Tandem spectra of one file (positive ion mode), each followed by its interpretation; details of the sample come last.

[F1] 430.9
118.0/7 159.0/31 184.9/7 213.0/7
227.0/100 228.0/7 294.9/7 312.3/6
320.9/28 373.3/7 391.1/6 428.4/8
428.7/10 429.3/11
Likely inorganic or metal-containing ion. Observed at 10.5 min.

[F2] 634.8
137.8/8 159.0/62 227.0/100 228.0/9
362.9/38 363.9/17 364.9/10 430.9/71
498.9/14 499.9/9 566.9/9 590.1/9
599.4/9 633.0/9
Likely inorganic or metal-containing ion. This scan alone may not settle the call. Observed at 12.5 min.

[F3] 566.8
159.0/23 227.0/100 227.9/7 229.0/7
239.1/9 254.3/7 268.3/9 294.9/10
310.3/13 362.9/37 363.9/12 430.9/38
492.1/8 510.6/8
Likely inorganic or metal-containing ion. Observed at 11.9 min.

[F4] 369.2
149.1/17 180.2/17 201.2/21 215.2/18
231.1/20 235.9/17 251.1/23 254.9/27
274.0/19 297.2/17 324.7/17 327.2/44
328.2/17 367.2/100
Best ion formula, uncertain: C21H30NaO4+. Another ion of the same compound would help confirm this. Observed at 7.3 min.

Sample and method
Organism: Cyanobacteria
Mass spectrometer: maXis
Preparation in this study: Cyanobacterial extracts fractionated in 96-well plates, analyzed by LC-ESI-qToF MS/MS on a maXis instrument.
This injection: method: LC-ESI-qToF MS/MS, maXis
Dataset: Cyanobacteria
Accession: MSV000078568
